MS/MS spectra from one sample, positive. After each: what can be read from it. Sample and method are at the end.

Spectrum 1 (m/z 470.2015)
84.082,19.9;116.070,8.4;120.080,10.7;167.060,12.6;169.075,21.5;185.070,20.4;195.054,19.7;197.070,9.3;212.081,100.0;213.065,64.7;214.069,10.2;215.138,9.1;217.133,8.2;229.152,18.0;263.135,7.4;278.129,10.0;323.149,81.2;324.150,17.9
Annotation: C23H28N5O6+; most likely C23H27N5O6 as [M+H]+. No structure assigned. Confidence 0.76. Elutes at 3.9 min.
Peak assignments: m/z 84.082 C5H10N+; m/z 116.070 C5H10NO2+; m/z 120.080 C8H10N+; m/z 167.060 C11H7N2+; m/z 169.075 C11H9N2+; m/z 185.070 C11H9N2O+; m/z 197.070 C12H9N2O+; m/z 212.081 C12H10N3O+; m/z 213.065 C12H9N2O2+; m/z 215.138 C10H19N2O3+; m/z 217.133 C13H17N2O+; m/z 263.135 C9H19N4O5+; m/z 278.129 C17H16N3O+ (loss of C6H12N2O5)
Chance of each structure for C23H27N5O6 [M+H]+: NCCCCC(NC(=O)c1cc2c(cn1)[nH]c1ccccc12)C(=O)NC(CCC(=O)O)C(=O)O (in silico), p=16%; something else, p=84%

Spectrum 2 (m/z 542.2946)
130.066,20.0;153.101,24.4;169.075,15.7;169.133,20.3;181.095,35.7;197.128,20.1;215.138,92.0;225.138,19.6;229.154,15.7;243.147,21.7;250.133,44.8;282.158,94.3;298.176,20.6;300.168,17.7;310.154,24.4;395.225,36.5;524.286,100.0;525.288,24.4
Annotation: Precursor loses H2O to 524.286. No confident formula. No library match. Elutes at 4.4 min.

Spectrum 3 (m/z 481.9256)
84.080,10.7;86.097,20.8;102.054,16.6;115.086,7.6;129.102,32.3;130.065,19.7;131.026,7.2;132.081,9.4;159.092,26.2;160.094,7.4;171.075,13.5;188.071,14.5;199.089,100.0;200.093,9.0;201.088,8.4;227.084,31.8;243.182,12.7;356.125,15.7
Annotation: By mass alone: 115.086 C5H11N2O+, 102.054 C4H8NO2+, 86.097 C5H12N+, 84.080 C5H10N+. Possible markers: 86.097 (leucine or isoleucine immonium). No confident formula. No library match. Elutes at 4.5 min.

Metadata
Source given for the study: environmental samples
MS platform: maXis
Preparation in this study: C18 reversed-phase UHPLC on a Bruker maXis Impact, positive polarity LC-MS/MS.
Setting: cave
Material: bacterial isolate
Title: Cave Bacteria Metabolic Profiling
Keywords: Cave Bacteria
Repository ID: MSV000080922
